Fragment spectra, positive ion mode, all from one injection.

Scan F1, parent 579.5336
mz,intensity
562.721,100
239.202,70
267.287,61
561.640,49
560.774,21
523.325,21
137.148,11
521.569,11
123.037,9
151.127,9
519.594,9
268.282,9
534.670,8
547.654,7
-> The ion is C37H71O4+. A better scan would help confirm this. Observed at 53.7 min.

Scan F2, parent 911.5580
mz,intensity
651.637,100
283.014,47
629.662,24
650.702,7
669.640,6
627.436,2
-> Tentatively the lipid PI 38:3 (C47H85O13P, [M+Na]+). A better scan would help confirm this. Observed at 53.0 min.

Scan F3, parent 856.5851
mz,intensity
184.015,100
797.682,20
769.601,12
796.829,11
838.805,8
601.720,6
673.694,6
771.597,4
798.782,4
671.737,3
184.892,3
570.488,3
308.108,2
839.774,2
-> Best ion formula, uncertain: C50H83NO8P+. Observed at 53.7 min.
Fragment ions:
  184.015 C7H7NO3P+

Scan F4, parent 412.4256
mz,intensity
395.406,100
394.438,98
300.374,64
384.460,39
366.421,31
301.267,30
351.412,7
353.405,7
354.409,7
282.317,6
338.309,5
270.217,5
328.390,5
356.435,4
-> Best ion formula, uncertain: C25H54N3O+. A better scan would help confirm this. Observed at 53.2 min.

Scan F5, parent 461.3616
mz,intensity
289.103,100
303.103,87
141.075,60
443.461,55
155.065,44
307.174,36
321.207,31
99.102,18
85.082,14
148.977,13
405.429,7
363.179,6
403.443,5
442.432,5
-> The ion is C29H49O4+. A better scan would help confirm this. Some main peaks are unassigned, so the spectrum may be mixed. Observed at 53.3 min.

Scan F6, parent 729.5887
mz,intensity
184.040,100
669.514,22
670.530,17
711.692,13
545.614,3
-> C41H82N2O6P+; most likely C41H81N2O6P as [M+H]+. No structure assigned. A better scan would help confirm this. Observed at 53.1 min.
Fragment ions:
  184.040 C11H6NO2+

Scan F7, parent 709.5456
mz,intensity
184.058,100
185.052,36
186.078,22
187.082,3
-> Best ion formula, uncertain: C37H78N2O8P+. A better scan would help confirm this. Observed at 53.1 min.

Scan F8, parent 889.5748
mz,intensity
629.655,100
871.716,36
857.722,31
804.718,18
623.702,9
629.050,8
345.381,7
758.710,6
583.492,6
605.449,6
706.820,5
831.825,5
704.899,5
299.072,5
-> Probably PI 38:3, C47H85O13P, as [M+H]+. A better scan would help confirm this. Observed at 53.0 min.
Fragment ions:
  605.449 C33H66O7P+
  583.492 C35H67O6+

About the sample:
Species: Homo sapiens
Acquired on: LTQ Orbitrap Velos
Preparation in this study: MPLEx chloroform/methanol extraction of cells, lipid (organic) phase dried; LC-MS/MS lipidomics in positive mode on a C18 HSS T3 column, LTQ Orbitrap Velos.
Treatment: mock infection (control)
Material: primary lung fibroblasts
Time: 0 h
Method: lipidomics LC-MS/MS, HSST3 column, positive mode
Title: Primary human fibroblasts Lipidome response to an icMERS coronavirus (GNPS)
